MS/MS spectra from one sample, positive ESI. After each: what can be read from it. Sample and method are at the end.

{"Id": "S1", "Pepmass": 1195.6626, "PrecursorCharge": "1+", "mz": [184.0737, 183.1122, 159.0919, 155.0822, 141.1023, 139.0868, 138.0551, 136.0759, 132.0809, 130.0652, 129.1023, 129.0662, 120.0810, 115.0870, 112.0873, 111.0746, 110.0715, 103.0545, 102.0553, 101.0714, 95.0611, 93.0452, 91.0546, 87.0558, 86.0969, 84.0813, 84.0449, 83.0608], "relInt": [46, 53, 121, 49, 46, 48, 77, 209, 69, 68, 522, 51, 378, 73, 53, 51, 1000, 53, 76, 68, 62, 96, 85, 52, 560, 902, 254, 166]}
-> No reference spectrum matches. Formula: undetermined. Low-mass fragments fit 159.0919 C10H11N2+, 132.0809 C9H10N+, 130.0652 C9H8N+, 129.0662 C5H9N2O2+, 120.0810 C8H10N+, 115.0870 C5H11N2O+, 103.0545 C8H7+, 102.0553 C4H8NO2+, 101.0714 C4H9N2O+, 95.0611 C5H7N2+, 93.0452 C5H5N2+, 91.0546 C7H7+, 87.0558 C3H7N2O+, 86.0969 C5H12N+, 84.0813 C5H10N+, 84.0449 C4H6NO+, 83.0608 C4H7N2+. Commonly read as 120.0810 (phenylalanine immonium), 84.0813 (lysine or pipecolate immonium), 84.0449 (glutamate or glutamine fragment), though other structures fit. Elutes at 5.9 min.

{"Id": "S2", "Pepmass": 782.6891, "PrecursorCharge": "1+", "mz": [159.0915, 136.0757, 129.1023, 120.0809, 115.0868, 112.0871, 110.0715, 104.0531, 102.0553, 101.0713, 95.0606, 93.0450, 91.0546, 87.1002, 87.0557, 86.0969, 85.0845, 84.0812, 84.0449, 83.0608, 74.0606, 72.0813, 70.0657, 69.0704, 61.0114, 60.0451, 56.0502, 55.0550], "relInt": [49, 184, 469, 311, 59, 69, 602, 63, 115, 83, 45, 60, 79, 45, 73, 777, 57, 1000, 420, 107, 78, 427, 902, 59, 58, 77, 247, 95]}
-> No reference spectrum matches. Formula: undetermined. Low-mass fragments fit 120.0809 C8H10N+, 115.0868 C5H11N2O+, 102.0553 C4H8NO2+, 101.0713 C4H9N2O+, 93.0450 C5H5N2+, 91.0546 C7H7+, 87.0557 C3H7N2O+, 86.0969 C5H12N+, 84.0812 C5H10N+, 84.0449 C4H6NO+, 83.0608 C4H7N2+, 74.0606 C3H8NO+, 72.0813 C4H10N+, 70.0657 C4H8N+, 69.0704 C5H9+, 60.0451 C2H6NO+, 56.0502 C3H6N+, 55.0550 C4H7+. Commonly read as 120.0809 (phenylalanine immonium), 86.0969 (leucine or isoleucine immonium), 84.0812 (lysine or pipecolate immonium), though other structures fit. Elutes at 6.0 min.

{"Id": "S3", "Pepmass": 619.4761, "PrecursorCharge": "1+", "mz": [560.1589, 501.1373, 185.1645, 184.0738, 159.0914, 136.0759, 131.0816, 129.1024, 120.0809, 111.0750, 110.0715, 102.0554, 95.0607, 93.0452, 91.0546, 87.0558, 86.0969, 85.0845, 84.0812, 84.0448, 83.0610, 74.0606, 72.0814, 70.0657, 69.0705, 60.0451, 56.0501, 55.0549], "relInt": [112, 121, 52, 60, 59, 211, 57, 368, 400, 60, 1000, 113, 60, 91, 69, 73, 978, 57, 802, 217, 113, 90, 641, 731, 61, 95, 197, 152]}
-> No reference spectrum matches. Formula: undetermined. Low-mass fragments fit 159.0914 C10H11N2+, 131.0816 C5H11N2O2+, 120.0809 C8H10N+, 102.0554 C4H8NO2+, 95.0607 C5H7N2+, 93.0452 C5H5N2+, 91.0546 C7H7+, 87.0558 C3H7N2O+, 86.0969 C5H12N+, 84.0812 C5H10N+, 84.0448 C4H6NO+, 83.0610 C4H7N2+, 74.0606 C3H8NO+, 72.0814 C4H10N+, 70.0657 C4H8N+, 69.0705 C5H9+, 60.0451 C2H6NO+, 56.0501 C3H6N+, 55.0549 C4H7+. Commonly read as 120.0809 (phenylalanine immonium), 84.0812 (lysine or pipecolate immonium), 84.0448 (glutamate or glutamine fragment), though other structures fit. Elutes at 5.8 min.

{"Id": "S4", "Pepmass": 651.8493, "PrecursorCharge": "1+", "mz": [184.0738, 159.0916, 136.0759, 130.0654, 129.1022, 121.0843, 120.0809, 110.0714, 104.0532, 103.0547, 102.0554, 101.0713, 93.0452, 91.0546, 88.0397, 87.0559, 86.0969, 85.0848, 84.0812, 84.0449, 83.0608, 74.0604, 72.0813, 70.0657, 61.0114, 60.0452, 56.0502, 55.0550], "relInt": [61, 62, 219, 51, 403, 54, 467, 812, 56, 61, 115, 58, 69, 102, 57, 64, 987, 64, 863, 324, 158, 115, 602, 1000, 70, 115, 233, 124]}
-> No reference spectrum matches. Formula: undetermined. Low-mass fragments fit 159.0916 C10H11N2+, 130.0654 C9H8N+, 120.0809 C8H10N+, 103.0547 C8H7+, 102.0554 C4H8NO2+, 101.0713 C4H9N2O+, 93.0452 C5H5N2+, 91.0546 C7H7+, 88.0397 C3H6NO2+, 87.0559 C3H7N2O+, 86.0969 C5H12N+, 84.0812 C5H10N+, 84.0449 C4H6NO+, 83.0608 C4H7N2+, 74.0604 C3H8NO+, 72.0813 C4H10N+, 70.0657 C4H8N+, 60.0452 C2H6NO+, 56.0502 C3H6N+, 55.0550 C4H7+. Commonly read as 120.0809 (phenylalanine immonium), 84.0812 (lysine or pipecolate immonium), 84.0449 (glutamate or glutamine fragment), though other structures fit. Elutes at 5.9 min.

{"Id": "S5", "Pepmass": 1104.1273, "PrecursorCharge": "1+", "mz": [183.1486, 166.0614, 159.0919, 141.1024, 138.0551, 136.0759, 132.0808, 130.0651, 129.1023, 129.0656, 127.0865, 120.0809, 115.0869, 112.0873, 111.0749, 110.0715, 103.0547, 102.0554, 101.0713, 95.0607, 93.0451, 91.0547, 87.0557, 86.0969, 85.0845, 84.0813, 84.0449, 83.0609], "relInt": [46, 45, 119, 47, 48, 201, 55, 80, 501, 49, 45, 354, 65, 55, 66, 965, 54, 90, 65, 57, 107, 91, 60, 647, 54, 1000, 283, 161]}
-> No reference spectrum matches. Formula: undetermined. Low-mass fragments fit 159.0919 C10H11N2+, 132.0808 C9H10N+, 130.0651 C9H8N+, 120.0809 C8H10N+, 115.0869 C5H11N2O+, 103.0547 C8H7+, 102.0554 C4H8NO2+, 101.0713 C4H9N2O+, 95.0607 C5H7N2+, 93.0451 C5H5N2+, 91.0547 C7H7+, 87.0557 C3H7N2O+, 86.0969 C5H12N+, 84.0813 C5H10N+, 84.0449 C4H6NO+, 83.0609 C4H7N2+. Commonly read as 120.0809 (phenylalanine immonium), 86.0969 (leucine or isoleucine immonium), 84.0813 (lysine or pipecolate immonium), though other structures fit. Elutes at 5.9 min.

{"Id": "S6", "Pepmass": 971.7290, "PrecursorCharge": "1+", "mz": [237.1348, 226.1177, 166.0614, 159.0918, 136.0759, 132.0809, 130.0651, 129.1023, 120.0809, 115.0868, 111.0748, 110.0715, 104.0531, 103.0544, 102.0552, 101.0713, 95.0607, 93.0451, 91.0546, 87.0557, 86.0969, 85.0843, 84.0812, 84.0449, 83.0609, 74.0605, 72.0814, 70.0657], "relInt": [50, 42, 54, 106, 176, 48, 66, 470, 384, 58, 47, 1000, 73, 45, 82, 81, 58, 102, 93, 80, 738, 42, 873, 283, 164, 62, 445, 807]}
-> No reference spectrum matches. Formula: undetermined. Low-mass fragments fit 159.0918 C10H11N2+, 130.0651 C9H8N+, 120.0809 C8H10N+, 115.0868 C5H11N2O+, 102.0552 C4H8NO2+, 101.0713 C4H9N2O+, 95.0607 C5H7N2+, 93.0451 C5H5N2+, 91.0546 C7H7+, 87.0557 C3H7N2O+, 86.0969 C5H12N+, 84.0812 C5H10N+, 84.0449 C4H6NO+, 83.0609 C4H7N2+, 74.0605 C3H8NO+, 72.0814 C4H10N+, 70.0657 C4H8N+. Commonly read as 120.0809 (phenylalanine immonium), 84.0812 (lysine or pipecolate immonium), 84.0449 (glutamate or glutamine fragment), though other structures fit. Elutes at 5.9 min.

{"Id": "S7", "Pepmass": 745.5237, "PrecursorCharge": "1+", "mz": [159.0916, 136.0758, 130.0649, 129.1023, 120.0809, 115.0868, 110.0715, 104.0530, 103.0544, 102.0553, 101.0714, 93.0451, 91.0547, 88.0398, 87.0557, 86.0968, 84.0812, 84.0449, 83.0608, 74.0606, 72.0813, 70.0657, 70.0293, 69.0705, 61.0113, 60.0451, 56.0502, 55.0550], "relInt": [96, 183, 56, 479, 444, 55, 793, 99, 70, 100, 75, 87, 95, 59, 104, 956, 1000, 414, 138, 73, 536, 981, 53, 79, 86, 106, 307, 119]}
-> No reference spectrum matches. Formula: undetermined. Low-mass fragments fit 159.0916 C10H11N2+, 130.0649 C9H8N+, 120.0809 C8H10N+, 115.0868 C5H11N2O+, 103.0544 C8H7+, 102.0553 C4H8NO2+, 101.0714 C4H9N2O+, 93.0451 C5H5N2+, 91.0547 C7H7+, 88.0398 C3H6NO2+, 87.0557 C3H7N2O+, 86.0968 C5H12N+, 84.0812 C5H10N+, 84.0449 C4H6NO+, 83.0608 C4H7N2+, 74.0606 C3H8NO+, 72.0813 C4H10N+, 70.0657 C4H8N+, 70.0293 C3H4NO+, 69.0705 C5H9+, 60.0451 C2H6NO+, 56.0502 C3H6N+, 55.0550 C4H7+. Commonly read as 120.0809 (phenylalanine immonium), 84.0812 (lysine or pipecolate immonium), 84.0449 (glutamate or glutamine fragment), though other structures fit. Elutes at 5.9 min.

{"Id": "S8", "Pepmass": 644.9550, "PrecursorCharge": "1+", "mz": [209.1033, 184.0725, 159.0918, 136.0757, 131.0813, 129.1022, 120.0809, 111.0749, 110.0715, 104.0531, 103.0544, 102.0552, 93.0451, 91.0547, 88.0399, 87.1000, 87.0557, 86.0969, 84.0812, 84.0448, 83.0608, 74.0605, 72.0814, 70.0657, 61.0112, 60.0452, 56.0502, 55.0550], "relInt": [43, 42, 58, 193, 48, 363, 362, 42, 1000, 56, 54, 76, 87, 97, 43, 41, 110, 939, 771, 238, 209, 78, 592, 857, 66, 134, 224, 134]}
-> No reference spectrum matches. Formula: undetermined. Low-mass fragments fit 159.0918 C10H11N2+, 120.0809 C8H10N+, 103.0544 C8H7+, 102.0552 C4H8NO2+, 93.0451 C5H5N2+, 91.0547 C7H7+, 87.0557 C3H7N2O+, 86.0969 C5H12N+, 84.0812 C5H10N+, 84.0448 C4H6NO+, 83.0608 C4H7N2+, 74.0605 C3H8NO+, 72.0814 C4H10N+, 70.0657 C4H8N+, 60.0452 C2H6NO+, 56.0502 C3H6N+, 55.0550 C4H7+. Commonly read as 120.0809 (phenylalanine immonium), 84.0812 (lysine or pipecolate immonium), 84.0448 (glutamate or glutamine fragment), though other structures fit. Elutes at 5.9 min.

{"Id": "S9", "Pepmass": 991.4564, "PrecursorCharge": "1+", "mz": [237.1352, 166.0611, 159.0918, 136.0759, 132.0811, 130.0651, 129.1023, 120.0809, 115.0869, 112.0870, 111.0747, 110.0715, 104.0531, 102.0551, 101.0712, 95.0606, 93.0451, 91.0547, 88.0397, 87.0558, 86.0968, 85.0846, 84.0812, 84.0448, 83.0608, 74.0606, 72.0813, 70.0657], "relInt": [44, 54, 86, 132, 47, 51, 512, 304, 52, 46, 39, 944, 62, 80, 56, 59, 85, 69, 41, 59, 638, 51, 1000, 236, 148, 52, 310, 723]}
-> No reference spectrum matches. Formula: undetermined. Low-mass fragments fit 159.0918 C10H11N2+, 130.0651 C9H8N+, 120.0809 C8H10N+, 115.0869 C5H11N2O+, 102.0551 C4H8NO2+, 101.0712 C4H9N2O+, 95.0606 C5H7N2+, 93.0451 C5H5N2+, 91.0547 C7H7+, 87.0558 C3H7N2O+, 86.0968 C5H12N+, 84.0812 C5H10N+, 84.0448 C4H6NO+, 83.0608 C4H7N2+, 74.0606 C3H8NO+, 72.0813 C4H10N+, 70.0657 C4H8N+. Commonly read as 120.0809 (phenylalanine immonium), 86.0968 (leucine or isoleucine immonium), 84.0812 (lysine or pipecolate immonium), though other structures fit. Elutes at 6.0 min.

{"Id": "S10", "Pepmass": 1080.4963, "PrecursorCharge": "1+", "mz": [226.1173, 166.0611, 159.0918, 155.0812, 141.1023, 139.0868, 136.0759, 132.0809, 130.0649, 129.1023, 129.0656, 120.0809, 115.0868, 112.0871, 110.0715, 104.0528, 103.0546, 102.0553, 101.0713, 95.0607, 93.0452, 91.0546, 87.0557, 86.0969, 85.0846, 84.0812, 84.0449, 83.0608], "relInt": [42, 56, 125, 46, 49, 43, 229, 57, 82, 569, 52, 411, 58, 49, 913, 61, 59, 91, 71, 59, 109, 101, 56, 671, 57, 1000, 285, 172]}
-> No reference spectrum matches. Formula: undetermined. Low-mass fragments fit 159.0918 C10H11N2+, 132.0809 C9H10N+, 130.0649 C9H8N+, 129.0656 C5H9N2O2+, 120.0809 C8H10N+, 115.0868 C5H11N2O+, 103.0546 C8H7+, 102.0553 C4H8NO2+, 101.0713 C4H9N2O+, 95.0607 C5H7N2+, 93.0452 C5H5N2+, 91.0546 C7H7+, 87.0557 C3H7N2O+, 86.0969 C5H12N+, 84.0812 C5H10N+, 84.0449 C4H6NO+, 83.0608 C4H7N2+. Commonly read as 120.0809 (phenylalanine immonium), 84.0812 (lysine or pipecolate immonium), 84.0449 (glutamate or glutamine fragment), though other structures fit. Elutes at 5.9 min.

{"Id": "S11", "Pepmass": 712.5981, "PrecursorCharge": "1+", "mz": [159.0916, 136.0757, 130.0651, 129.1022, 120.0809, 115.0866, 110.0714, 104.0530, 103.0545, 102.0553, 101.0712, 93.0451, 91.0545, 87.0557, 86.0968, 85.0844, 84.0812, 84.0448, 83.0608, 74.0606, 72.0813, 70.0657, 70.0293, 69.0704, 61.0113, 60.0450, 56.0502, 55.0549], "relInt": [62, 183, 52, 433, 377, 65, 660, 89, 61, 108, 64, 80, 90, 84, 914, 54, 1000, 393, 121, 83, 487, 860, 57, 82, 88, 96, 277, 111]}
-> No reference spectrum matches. Ranked ion formulas (unconfirmed): C41H82N3O4S+ (100% of fragment height). Low-mass fragments fit 159.0916 C10H11N2+, 130.0651 C9H8N+, 120.0809 C8H10N+, 115.0866 C5H11N2O+, 103.0545 C8H7+, 102.0553 C4H8NO2+, 101.0712 C4H9N2O+, 93.0451 C5H5N2+, 91.0545 C7H7+, 87.0557 C3H7N2O+, 86.0968 C5H12N+, 84.0812 C5H10N+, 84.0448 C4H6NO+, 83.0608 C4H7N2+, 74.0606 C3H8NO+, 72.0813 C4H10N+, 70.0657 C4H8N+, 70.0293 C3H4NO+, 69.0704 C5H9+, 60.0450 C2H6NO+, 56.0502 C3H6N+, 55.0549 C4H7+. Commonly read as 120.0809 (phenylalanine immonium), 86.0968 (leucine or isoleucine immonium), 84.0812 (lysine or pipecolate immonium), though other structures fit. Elutes at 6.0 min.

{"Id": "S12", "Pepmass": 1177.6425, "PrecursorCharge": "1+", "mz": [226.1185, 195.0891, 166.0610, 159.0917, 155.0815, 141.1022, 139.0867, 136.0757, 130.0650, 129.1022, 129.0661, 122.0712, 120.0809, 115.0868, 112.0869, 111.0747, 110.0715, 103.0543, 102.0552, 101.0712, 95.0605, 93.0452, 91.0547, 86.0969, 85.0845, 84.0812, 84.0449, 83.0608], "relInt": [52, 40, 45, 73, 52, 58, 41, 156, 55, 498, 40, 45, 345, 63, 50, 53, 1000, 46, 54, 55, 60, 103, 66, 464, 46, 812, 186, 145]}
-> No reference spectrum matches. Formula: undetermined. Low-mass fragments fit 159.0917 C10H11N2+, 130.0650 C9H8N+, 120.0809 C8H10N+, 115.0868 C5H11N2O+, 112.0869 C5H10N3+, 102.0552 C4H8NO2+, 101.0712 C4H9N2O+, 95.0605 C5H7N2+, 93.0452 C5H5N2+, 91.0547 C7H7+, 86.0969 C5H12N+, 84.0812 C5H10N+, 84.0449 C4H6NO+, 83.0608 C4H7N2+. Commonly read as 120.0809 (phenylalanine immonium), 86.0969 (leucine or isoleucine immonium), 84.0812 (lysine or pipecolate immonium), though other structures fit. Elutes at 6.0 min.

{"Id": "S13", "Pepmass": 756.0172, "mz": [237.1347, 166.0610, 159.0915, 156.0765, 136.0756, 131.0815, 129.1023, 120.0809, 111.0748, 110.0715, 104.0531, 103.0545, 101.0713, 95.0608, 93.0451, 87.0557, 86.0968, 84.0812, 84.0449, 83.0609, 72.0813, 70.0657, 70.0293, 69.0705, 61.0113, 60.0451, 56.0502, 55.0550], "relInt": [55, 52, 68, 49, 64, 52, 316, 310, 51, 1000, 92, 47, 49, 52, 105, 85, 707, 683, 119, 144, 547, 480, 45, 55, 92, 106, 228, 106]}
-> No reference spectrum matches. Formula: undetermined. Low-mass fragments fit 159.0915 C10H11N2+, 131.0815 C5H11N2O2+, 120.0809 C8H10N+, 95.0608 C5H7N2+, 93.0451 C5H5N2+, 87.0557 C3H7N2O+, 86.0968 C5H12N+, 84.0812 C5H10N+, 84.0449 C4H6NO+, 83.0609 C4H7N2+, 72.0813 C4H10N+, 70.0657 C4H8N+, 69.0705 C5H9+, 60.0451 C2H6NO+, 56.0502 C3H6N+, 55.0550 C4H7+. Commonly read as 120.0809 (phenylalanine immonium), 86.0968 (leucine or isoleucine immonium), 84.0812 (lysine or pipecolate immonium), though other structures fit. Elutes at 5.9 min.

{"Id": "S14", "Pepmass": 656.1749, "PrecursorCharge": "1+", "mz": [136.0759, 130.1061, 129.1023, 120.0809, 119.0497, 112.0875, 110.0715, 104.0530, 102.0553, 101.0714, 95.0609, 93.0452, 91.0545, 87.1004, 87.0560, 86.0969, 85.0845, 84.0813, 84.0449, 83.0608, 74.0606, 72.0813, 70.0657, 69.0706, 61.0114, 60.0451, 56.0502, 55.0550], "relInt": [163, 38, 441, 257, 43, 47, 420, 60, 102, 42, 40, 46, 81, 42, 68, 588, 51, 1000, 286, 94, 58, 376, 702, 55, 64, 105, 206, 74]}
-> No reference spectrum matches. Formula: undetermined. Low-mass fragments fit 120.0809 C8H10N+, 102.0553 C4H8NO2+, 91.0545 C7H7+, 87.0560 C3H7N2O+, 86.0969 C5H12N+, 84.0813 C5H10N+, 84.0449 C4H6NO+, 83.0608 C4H7N2+, 74.0606 C3H8NO+, 72.0813 C4H10N+, 70.0657 C4H8N+, 69.0706 C5H9+, 60.0451 C2H6NO+, 56.0502 C3H6N+, 55.0550 C4H7+. Commonly read as 120.0809 (phenylalanine immonium), 86.0969 (leucine or isoleucine immonium), 84.0813 (lysine or pipecolate immonium), though other structures fit. Elutes at 6.0 min.

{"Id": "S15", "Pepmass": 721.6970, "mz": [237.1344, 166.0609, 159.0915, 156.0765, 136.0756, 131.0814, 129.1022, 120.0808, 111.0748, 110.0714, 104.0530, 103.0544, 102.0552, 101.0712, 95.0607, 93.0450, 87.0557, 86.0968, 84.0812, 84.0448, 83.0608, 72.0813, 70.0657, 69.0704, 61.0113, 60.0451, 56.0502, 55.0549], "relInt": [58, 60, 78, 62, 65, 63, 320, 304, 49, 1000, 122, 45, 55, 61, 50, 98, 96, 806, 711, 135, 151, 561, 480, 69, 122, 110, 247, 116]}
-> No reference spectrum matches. Formula: undetermined. Low-mass fragments fit 159.0915 C10H11N2+, 156.0765 C6H10N3O2+, 131.0814 C5H11N2O2+, 120.0808 C8H10N+, 102.0552 C4H8NO2+, 101.0712 C4H9N2O+, 95.0607 C5H7N2+, 93.0450 C5H5N2+, 87.0557 C3H7N2O+, 86.0968 C5H12N+, 84.0812 C5H10N+, 84.0448 C4H6NO+, 83.0608 C4H7N2+, 72.0813 C4H10N+, 70.0657 C4H8N+, 69.0704 C5H9+, 60.0451 C2H6NO+, 56.0502 C3H6N+, 55.0549 C4H7+. Commonly read as 120.0808 (phenylalanine immonium), 86.0968 (leucine or isoleucine immonium), 84.0812 (lysine or pipecolate immonium), though other structures fit. Elutes at 6.0 min.

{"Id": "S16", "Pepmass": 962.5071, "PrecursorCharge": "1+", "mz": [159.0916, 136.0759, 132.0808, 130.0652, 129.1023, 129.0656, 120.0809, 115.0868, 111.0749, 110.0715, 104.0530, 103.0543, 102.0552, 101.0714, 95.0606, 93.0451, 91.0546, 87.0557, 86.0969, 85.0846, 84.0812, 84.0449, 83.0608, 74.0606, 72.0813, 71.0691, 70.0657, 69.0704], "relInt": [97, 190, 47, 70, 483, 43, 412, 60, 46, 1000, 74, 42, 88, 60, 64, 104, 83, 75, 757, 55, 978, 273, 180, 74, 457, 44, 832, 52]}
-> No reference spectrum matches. Formula: undetermined. Low-mass fragments fit 159.0916 C10H11N2+, 130.0652 C9H8N+, 120.0809 C8H10N+, 115.0868 C5H11N2O+, 102.0552 C4H8NO2+, 101.0714 C4H9N2O+, 95.0606 C5H7N2+, 93.0451 C5H5N2+, 91.0546 C7H7+, 87.0557 C3H7N2O+, 86.0969 C5H12N+, 84.0812 C5H10N+, 84.0449 C4H6NO+, 83.0608 C4H7N2+, 74.0606 C3H8NO+, 72.0813 C4H10N+, 70.0657 C4H8N+, 69.0704 C5H9+. Commonly read as 120.0809 (phenylalanine immonium), 84.0812 (lysine or pipecolate immonium), 84.0449 (glutamate or glutamine fragment), though other structures fit. Elutes at 5.9 min.

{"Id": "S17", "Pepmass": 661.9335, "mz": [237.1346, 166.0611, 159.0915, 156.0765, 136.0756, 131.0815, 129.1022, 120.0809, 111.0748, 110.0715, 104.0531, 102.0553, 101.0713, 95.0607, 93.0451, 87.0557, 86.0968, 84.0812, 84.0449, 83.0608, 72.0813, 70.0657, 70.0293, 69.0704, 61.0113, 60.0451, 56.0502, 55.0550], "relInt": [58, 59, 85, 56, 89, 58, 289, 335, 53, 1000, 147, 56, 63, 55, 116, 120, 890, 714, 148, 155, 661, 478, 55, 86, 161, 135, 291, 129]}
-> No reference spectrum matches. Formula: undetermined. Low-mass fragments fit 159.0915 C10H11N2+, 156.0765 C6H10N3O2+, 131.0815 C5H11N2O2+, 120.0809 C8H10N+, 102.0553 C4H8NO2+, 101.0713 C4H9N2O+, 95.0607 C5H7N2+, 93.0451 C5H5N2+, 87.0557 C3H7N2O+, 86.0968 C5H12N+, 84.0812 C5H10N+, 84.0449 C4H6NO+, 83.0608 C4H7N2+, 72.0813 C4H10N+, 70.0657 C4H8N+, 70.0293 C3H4NO+, 69.0704 C5H9+, 60.0451 C2H6NO+, 56.0502 C3H6N+, 55.0550 C4H7+. Commonly read as 120.0809 (phenylalanine immonium), 86.0968 (leucine or isoleucine immonium), 84.0812 (lysine or pipecolate immonium), though other structures fit. Elutes at 5.9 min.

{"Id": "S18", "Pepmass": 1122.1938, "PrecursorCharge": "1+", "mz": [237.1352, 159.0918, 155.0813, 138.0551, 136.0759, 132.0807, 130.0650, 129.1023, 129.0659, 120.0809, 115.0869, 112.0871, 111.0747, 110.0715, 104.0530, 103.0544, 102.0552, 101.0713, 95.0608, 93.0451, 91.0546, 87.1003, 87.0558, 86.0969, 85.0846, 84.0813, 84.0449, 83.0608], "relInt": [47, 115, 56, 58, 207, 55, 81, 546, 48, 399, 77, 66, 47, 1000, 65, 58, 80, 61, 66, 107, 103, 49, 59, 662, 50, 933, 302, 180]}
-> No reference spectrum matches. Formula: undetermined. Low-mass fragments fit 159.0918 C10H11N2+, 132.0807 C9H10N+, 130.0650 C9H8N+, 120.0809 C8H10N+, 115.0869 C5H11N2O+, 103.0544 C8H7+, 102.0552 C4H8NO2+, 101.0713 C4H9N2O+, 95.0608 C5H7N2+, 93.0451 C5H5N2+, 91.0546 C7H7+, 87.0558 C3H7N2O+, 86.0969 C5H12N+, 84.0813 C5H10N+, 84.0449 C4H6NO+, 83.0608 C4H7N2+. Commonly read as 120.0809 (phenylalanine immonium), 84.0813 (lysine or pipecolate immonium), 84.0449 (glutamate or glutamine fragment), though other structures fit. Elutes at 5.9 min.

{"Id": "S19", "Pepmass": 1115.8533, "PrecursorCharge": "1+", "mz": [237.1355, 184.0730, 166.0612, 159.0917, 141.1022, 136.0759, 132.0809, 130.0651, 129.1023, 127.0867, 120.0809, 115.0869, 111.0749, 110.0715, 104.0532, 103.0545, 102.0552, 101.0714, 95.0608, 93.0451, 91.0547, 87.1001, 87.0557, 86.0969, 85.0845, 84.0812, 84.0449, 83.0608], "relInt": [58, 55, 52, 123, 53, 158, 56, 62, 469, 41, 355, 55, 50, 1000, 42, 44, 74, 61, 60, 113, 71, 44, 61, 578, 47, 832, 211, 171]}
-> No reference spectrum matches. Formula: undetermined. Low-mass fragments fit 159.0917 C10H11N2+, 132.0809 C9H10N+, 130.0651 C9H8N+, 120.0809 C8H10N+, 115.0869 C5H11N2O+, 102.0552 C4H8NO2+, 101.0714 C4H9N2O+, 95.0608 C5H7N2+, 93.0451 C5H5N2+, 91.0547 C7H7+, 87.0557 C3H7N2O+, 86.0969 C5H12N+, 84.0812 C5H10N+, 84.0449 C4H6NO+, 83.0608 C4H7N2+. Commonly read as 120.0809 (phenylalanine immonium), 84.0812 (lysine or pipecolate immonium), 84.0449 (glutamate or glutamine fragment), though other structures fit. Elutes at 5.8 min.

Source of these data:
Source: Golden Syrian hamster
Instrument: Q Exactive Plus
Study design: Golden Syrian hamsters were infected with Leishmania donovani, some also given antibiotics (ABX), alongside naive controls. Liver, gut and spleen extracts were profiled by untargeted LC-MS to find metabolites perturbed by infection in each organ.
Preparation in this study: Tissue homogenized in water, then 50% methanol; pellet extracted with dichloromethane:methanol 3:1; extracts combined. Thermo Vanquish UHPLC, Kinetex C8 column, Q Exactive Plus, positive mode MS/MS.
Sample: method: C8 column, positive mode, Q Exactive Plus; health: uninfected; material: spleen; treatment: antibiotics
Title: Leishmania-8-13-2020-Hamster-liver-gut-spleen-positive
